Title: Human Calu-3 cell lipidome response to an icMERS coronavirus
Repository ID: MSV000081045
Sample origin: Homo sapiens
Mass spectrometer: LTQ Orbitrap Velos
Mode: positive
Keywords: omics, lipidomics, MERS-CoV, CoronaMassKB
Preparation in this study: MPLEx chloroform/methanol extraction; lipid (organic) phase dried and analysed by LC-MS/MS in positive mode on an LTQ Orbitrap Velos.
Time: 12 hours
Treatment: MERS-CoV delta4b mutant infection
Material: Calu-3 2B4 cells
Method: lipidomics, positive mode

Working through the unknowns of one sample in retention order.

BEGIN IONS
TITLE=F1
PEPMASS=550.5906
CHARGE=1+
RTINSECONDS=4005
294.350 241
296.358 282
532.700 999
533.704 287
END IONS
Ion formula C37H76NO+; adduct and structure open. This scan alone may not settle the call.

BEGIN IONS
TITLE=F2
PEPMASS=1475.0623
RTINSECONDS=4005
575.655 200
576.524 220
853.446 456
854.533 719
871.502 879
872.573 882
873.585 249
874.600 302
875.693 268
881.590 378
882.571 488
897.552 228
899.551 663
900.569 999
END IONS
Tentative composition C81H152NO17P2+. The selected precursor is its M+2 isotope peak.

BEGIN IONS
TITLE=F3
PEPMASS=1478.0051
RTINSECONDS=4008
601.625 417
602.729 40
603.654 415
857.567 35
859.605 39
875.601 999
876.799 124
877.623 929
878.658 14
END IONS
Tentative composition C81H148NaO17P2+. This scan alone may not settle the call. Much of the strong signal is not assigned to this ion.

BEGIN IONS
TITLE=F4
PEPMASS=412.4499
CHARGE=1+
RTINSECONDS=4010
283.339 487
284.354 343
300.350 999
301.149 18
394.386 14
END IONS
Tentative composition C27H58NO+. This scan alone may not settle the call. Much of the strong signal is not assigned to this ion.

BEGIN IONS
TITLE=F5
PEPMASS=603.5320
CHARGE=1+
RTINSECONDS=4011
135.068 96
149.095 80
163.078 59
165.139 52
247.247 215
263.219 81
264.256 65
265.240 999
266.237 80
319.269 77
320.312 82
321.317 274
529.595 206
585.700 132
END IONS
Ion formula C39H71O4+; adduct and structure open. This scan alone may not settle the call. Much of the strong signal is not assigned to this ion.

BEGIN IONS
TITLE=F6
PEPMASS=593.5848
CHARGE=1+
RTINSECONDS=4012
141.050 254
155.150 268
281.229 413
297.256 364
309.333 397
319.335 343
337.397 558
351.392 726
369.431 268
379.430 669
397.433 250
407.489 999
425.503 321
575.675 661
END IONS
Tentative composition C39H77O3+. This scan alone may not settle the call. Much of the strong signal is not assigned to this ion.

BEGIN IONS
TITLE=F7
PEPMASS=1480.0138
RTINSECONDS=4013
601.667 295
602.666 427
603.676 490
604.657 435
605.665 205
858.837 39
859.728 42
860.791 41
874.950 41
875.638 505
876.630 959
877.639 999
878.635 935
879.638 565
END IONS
Tentative composition C81H148NaO17P2+. The selected precursor is its M+2 isotope peak.

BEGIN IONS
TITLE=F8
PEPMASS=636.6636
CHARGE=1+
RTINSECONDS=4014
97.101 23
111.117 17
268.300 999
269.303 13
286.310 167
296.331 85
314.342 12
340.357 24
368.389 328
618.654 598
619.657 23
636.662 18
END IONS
Tentatively N-[(2S,3R)-3-hydroxyoctadecan-2-yl]tetracosanamide, CCCCCCCCCCCCCCCCCCCCCCCC(=O)NC(C)C(O)CCCCCCCCCCCCCCC or a related isomer (C42H85NO2, [M+H]+).
Ranked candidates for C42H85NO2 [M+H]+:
- N-[(2S,3R)-3-hydroxyoctadecan-2-yl]tetracosanamide, CCCCCCCCCCCCCCCCCCCCCCCC(=O)NC(C)C(O)CCCCCCCCCCCCCCC 0.53
- N-(1-hydroxyoctadecan-2-yl)tetracosanamide, CCCCCCCCCCCCCCCCCCCCCCCC(=O)NC(CO)CCCCCCCCCCCCCCCC 0.05
- something else 0.42
Peak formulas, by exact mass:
- m/z 268.300 C18H38N+
- m/z 286.310 C18H40NO+
- m/z 296.331 C20H42N+
- m/z 368.389 C24H50NO+
- m/z 618.654 C42H84NO+ loss of H2O
- m/z 636.662 C42H86NO2+ (precursor)

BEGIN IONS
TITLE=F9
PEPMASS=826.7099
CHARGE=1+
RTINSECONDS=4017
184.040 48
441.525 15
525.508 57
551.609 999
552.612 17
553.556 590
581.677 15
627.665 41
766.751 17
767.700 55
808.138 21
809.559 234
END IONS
Ion formula C49H96NO8+; adduct and structure open. This scan alone may not settle the call.

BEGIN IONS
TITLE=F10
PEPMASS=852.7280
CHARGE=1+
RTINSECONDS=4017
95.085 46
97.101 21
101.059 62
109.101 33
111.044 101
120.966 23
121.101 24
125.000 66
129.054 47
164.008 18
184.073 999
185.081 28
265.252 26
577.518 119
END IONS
Fragments with one fitting formula: 111.044 C6H7O2+, 101.059 C5H9O2+. Formula: undetermined. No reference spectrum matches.

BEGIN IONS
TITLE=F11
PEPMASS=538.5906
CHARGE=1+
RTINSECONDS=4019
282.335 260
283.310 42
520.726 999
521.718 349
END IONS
Tentative composition C36H76NO+.

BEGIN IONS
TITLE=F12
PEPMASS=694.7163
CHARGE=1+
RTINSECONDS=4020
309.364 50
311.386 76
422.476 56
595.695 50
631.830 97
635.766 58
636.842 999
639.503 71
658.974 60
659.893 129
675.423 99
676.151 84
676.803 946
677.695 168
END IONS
Likely inorganic or metal-containing ion.

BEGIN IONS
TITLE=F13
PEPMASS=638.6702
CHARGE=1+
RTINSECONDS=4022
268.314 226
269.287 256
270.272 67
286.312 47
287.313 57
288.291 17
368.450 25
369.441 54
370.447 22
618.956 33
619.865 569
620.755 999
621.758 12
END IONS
Tentative composition C42H86NO2+. The selected precursor is its M+2 isotope peak.

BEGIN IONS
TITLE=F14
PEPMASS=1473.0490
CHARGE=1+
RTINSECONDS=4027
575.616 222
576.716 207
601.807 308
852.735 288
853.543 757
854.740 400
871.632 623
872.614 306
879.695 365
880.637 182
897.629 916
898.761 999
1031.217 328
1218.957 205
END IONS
Tentative composition C81H152NO17P2+. Much of the strong signal is not assigned to this ion.

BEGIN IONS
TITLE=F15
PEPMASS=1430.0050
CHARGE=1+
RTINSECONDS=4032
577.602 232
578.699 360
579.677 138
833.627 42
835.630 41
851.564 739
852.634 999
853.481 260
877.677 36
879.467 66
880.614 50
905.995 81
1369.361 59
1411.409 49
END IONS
Tentative composition C79H147O17P2+. This ion alone may not settle the call. Much of the strong signal is not assigned to this ion.

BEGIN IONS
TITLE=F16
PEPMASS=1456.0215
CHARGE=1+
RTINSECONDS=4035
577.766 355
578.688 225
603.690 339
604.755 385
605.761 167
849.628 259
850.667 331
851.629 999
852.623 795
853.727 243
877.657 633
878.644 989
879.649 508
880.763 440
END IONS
Tentative composition C81H149O17P2+. This ion alone may not settle the call. Much of the strong signal is not assigned to this ion.

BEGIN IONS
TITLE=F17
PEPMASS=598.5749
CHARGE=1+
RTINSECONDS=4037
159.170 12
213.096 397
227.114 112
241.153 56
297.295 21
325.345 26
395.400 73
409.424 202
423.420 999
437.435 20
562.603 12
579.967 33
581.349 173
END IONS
Tentative composition C37H76NO4+. This scan alone may not settle the call.
Peak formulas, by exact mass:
- m/z 423.420 C28H55O2+

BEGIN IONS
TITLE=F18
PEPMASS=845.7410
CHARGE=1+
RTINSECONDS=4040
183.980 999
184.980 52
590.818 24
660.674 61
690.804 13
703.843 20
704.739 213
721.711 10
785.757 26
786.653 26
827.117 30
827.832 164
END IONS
Tentative composition C49H102N2O6P+. This scan alone may not settle the call.

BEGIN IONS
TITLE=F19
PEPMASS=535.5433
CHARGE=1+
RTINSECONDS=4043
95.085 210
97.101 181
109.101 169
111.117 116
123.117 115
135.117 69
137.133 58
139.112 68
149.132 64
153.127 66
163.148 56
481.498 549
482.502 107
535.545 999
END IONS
Likely inorganic or metal-containing ion. This scan alone may not settle the call.

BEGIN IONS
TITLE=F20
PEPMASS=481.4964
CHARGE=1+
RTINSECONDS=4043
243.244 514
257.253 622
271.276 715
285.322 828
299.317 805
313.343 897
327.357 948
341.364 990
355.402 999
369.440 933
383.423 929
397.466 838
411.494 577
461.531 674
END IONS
Tentative composition C32H65O2+. This scan alone may not settle the call. Much of the strong signal is not assigned to this ion.

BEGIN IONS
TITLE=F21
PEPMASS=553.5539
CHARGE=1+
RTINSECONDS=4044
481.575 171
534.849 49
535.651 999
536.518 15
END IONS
Likely inorganic or metal-containing ion.

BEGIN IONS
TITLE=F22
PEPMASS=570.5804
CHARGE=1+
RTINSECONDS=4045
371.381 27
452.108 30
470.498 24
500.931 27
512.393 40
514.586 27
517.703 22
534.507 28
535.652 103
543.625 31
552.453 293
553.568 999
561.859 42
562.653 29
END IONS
Tentative composition C36H76NO3+. This scan alone may not settle the call. Much of the strong signal is not assigned to this ion.

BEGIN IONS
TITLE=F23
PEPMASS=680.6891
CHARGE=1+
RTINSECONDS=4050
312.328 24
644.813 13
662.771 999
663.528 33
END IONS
Ion formula C44H90NO3+; adduct and structure open. This scan alone may not settle the call. Much of the strong signal is not assigned to this ion.

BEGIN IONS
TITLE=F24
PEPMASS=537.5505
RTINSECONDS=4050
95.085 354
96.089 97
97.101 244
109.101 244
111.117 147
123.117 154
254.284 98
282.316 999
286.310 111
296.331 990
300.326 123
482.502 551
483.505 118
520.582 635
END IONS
Fragments with one fitting formula: 123.117 C9H15+, 111.117 C8H15+, 109.101 C8H13+, 97.101 C7H13+, 95.085 C7H11+. Formula: undetermined. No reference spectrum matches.

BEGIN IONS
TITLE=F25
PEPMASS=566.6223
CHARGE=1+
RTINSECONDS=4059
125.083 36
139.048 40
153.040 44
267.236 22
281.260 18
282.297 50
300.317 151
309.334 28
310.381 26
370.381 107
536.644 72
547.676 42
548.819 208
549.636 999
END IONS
Tentative composition C38H80NO+. This scan alone may not settle the call. Much of the strong signal is not assigned to this ion.

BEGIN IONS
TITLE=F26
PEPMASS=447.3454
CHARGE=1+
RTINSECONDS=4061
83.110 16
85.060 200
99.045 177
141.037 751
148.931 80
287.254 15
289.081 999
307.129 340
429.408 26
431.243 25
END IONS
Tentative composition C28H47O4+. This scan alone may not settle the call. Much of the strong signal is not assigned to this ion.

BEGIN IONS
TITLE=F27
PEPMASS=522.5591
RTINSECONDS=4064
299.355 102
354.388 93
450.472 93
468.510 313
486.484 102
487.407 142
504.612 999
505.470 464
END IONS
Tentative composition C35H72NO+. This scan alone may not settle the call.

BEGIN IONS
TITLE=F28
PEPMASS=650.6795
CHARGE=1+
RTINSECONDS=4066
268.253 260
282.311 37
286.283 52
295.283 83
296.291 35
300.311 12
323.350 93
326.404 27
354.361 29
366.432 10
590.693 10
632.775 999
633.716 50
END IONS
Ion formula C43H88NO2+; adduct and structure open. This scan alone may not settle the call. Much of the strong signal is not assigned to this ion.

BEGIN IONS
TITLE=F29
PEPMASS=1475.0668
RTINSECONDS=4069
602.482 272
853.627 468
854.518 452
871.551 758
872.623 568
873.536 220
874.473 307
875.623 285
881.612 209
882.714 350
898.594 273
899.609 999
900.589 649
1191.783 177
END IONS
Tentative composition C81H154NO17P2+. Much of the strong signal is not assigned to this ion.
